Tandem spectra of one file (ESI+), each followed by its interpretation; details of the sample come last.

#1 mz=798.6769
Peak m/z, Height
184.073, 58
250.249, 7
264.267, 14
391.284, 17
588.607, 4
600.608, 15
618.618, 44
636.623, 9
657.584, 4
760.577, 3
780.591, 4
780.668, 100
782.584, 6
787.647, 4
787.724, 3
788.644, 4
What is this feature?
Mass differences fit H2O to 780.668, C6H12O6 to 618.618. Elutes at 490 s.

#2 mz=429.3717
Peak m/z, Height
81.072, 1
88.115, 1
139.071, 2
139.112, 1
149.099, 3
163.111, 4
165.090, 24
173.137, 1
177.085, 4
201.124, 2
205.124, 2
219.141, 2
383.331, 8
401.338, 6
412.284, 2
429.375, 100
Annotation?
Ion formula probably C29H49O2+. Estimated probability 0.89. Elutes at 496 s.
Assigned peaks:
- 139.112: C9H15O+
- 163.111: C11H15O+
- 165.090: C10H13O2+
- 383.331: C27H43O+
- 429.375: C29H49O2+ (precursor)

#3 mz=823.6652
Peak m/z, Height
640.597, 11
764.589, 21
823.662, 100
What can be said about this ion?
[M+Na]+ of SM 41:1;O2, C46H93N2O6P. Estimated probability 0.95. Elutes at 497 s.
Assigned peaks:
- 764.589: C43H84NNaO6P+
- 823.662: C46H93N2NaO6P+ (precursor)

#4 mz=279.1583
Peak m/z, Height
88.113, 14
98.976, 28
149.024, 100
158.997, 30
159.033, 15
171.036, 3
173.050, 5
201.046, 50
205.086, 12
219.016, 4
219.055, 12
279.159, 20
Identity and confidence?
Reads as calcium adduct ion (CaC10H27N2O4+). Estimated probability 0.73. Elutes at 500 s.

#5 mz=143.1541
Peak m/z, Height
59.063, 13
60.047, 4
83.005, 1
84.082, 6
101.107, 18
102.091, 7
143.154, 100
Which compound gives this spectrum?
Ion C8H19N2+, likely [M+H]+ of C8H18N2; structure open. Elutes at 502 s.

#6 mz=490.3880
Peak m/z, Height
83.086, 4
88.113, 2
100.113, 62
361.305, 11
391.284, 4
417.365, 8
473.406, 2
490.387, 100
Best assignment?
Ion formula probably C30H52NO4+. Estimated probability 0.65. Elutes at 502 s.
Assigned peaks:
- 83.086: C6H11+
- 100.113: C6H14N+
- 391.284: C24H39O4+
- 490.387: C30H52NO4+ (precursor)

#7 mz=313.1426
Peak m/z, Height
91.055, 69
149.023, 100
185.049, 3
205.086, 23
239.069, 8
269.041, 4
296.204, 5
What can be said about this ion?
[M+H]+ of C19H20O4; probably Benzyl butyl phthalate, CCCCOC(=O)c1ccccc1C(=O)OCc1ccccc1 or a near isomer. Estimated probability 0.81. Elutes at 504 s.
Ranked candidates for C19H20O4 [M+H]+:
- Benzyl butyl phthalate, CCCCOC(=O)c1ccccc1C(=O)OCc1ccccc1 45%
- other 55%
Assigned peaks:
- 91.055: C7H7+
- 149.023: C8H5O3+
- 205.086: C12H13O3+
- 239.069: C15H11O3+

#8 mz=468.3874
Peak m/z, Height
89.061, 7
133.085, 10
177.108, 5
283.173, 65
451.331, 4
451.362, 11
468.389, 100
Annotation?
Tentatively Hexaethylene glycol monododecyl ether, CCCCCCCCCCCCOCCOCCOCCOCCOCCOCCO or a related isomer (C24H50O7, [M+NH4]+). Class: Organooxygen compounds. Estimated probability 0.51. Elutes at 504 s.
Ranked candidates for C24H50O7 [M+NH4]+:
- Hexaethylene glycol monododecyl ether, CCCCCCCCCCCCOCCOCCOCCOCCOCCOCCO 29%
- CCCCCCCCCCC(C)OCCOCCOCCOCCOCCOCCO (in silico) 4%
- CCCCCCCC(CCCC)OCCOCCOCCOCCOCCOCCO 3%
- other 64%
Assigned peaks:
- 283.173: C12H27O7+
- 451.362: C24H51O7+
- 468.389: C24H54NO7+ (precursor)

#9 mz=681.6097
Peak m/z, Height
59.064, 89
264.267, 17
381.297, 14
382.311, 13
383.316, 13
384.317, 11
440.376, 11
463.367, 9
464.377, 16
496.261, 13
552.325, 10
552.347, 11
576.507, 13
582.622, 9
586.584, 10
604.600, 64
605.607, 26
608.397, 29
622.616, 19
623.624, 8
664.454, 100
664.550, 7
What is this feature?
Ion formula probably C41H81N2O5+. Another ion of the same compound would help confirm this. Elutes at 508 s.

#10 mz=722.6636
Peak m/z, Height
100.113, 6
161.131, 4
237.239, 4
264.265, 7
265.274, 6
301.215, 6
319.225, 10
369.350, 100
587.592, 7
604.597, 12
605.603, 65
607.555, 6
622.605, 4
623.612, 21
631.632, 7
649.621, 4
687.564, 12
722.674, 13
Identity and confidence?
Ion formula probably C45H88NO5+. Estimated probability 0.57. Elutes at 508 s.
Assigned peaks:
- 100.113: C6H14N+
- 301.215: C20H29O2+
- 319.225: C20H31O3+
- 369.350: C27H45+
- 604.597: C44H76+•
- 605.603: C44H77+
- 623.612: C44H79O+
- 722.674: C45H88NO5+ (precursor)

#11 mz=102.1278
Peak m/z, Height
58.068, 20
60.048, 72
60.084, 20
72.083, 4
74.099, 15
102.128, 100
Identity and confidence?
Ion formula probably C6H16N+. Some main peaks are unassigned, so the spectrum may be mixed. Elutes at 509 s.

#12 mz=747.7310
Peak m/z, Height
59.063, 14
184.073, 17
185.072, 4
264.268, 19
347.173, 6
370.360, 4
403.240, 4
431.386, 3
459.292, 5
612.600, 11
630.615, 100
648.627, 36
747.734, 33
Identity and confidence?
Ranked ion formulas (unconfirmed): C48H95N2O3+ 0.50. Elutes at 510 s.

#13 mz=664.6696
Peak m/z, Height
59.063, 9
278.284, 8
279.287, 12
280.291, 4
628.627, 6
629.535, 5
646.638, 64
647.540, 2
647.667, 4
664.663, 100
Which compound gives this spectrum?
Ranked ion formulas (unconfirmed): C47H86N+ 0.08. Elutes at 515 s.

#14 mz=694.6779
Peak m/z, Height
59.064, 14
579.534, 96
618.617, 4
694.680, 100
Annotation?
Likely inorganic or metal-containing ion. Estimated probability 0.80. Elutes at 520 s.

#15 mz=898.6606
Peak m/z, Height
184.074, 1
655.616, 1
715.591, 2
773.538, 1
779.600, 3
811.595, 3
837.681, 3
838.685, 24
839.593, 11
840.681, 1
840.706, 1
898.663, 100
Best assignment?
Ion C52H94NNaO7P+, likely [M+Na]+ of C52H94NO7P; structure open. Class: Glycerophospholipids. Estimated probability 0.82. Elutes at 522 s.
Assigned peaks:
- 811.595: C48H85NaO6P+
- 839.593: C49H85NaO7P+
- 898.663: C52H94NNaO7P+ (precursor)

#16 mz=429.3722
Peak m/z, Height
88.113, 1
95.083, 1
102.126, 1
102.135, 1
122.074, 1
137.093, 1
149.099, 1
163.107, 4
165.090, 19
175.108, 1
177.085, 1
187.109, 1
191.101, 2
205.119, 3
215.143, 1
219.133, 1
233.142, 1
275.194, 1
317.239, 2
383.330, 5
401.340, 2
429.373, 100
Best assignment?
Ion formula probably C29H49O2+. A better scan would help confirm this. Elutes at 522 s.

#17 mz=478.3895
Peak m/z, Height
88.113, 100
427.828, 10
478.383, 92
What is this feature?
Low-mass fragments fit 88.113 C5H14N+. Ranked ion formulas (unconfirmed): C29H52NO4+ 0.26. Elutes at 522 s.

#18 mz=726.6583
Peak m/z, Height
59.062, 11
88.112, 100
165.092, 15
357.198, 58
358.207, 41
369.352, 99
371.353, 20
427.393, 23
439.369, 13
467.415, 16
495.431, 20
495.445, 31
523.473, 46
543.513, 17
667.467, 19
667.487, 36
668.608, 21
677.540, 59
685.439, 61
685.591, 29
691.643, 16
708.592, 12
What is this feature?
The ion is C44H88NO6+. Elutes at 523 s.

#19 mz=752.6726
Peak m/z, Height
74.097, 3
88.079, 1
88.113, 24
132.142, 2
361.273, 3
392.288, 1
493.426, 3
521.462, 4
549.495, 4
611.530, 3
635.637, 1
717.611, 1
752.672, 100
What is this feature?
Ion formula probably C46H90NO6+. A better scan would help confirm this. Elutes at 526 s.

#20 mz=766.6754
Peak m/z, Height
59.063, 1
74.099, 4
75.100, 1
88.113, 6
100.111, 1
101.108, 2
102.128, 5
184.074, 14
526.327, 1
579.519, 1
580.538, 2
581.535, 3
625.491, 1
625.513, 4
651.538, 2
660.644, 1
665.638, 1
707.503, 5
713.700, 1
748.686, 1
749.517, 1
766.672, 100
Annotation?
Low-mass fragments fit 102.128 C6H16N+, 101.108 C5H13N2+, 88.113 C5H14N+. Elutes at 529 s.

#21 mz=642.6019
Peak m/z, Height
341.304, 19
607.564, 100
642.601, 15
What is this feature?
Ion formula probably C39H80NO5+. Elutes at 530 s.
Assigned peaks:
- 341.304: C21H41O3+
- 607.564: C39H75O4+
- 642.601: C39H80NO5+ (precursor)

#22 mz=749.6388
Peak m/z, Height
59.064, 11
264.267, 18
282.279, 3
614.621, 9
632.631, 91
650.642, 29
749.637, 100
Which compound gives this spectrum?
Ion formula probably C45H85N2O6+. Another ion of the same compound would help confirm this. Estimated probability 0.87. Elutes at 531 s.
Assigned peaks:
- 264.267: C18H34N+
- 614.621: C42H80NO+
- 632.631: C42H82NO2+
- 650.642: C42H84NO3+
- 749.637: C45H85N2O6+ (precursor)

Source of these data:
Sample origin: Homo sapiens
Material: postmortem serum
Clinical group: control (non-SIDS death)
Method: positive mode
Dataset: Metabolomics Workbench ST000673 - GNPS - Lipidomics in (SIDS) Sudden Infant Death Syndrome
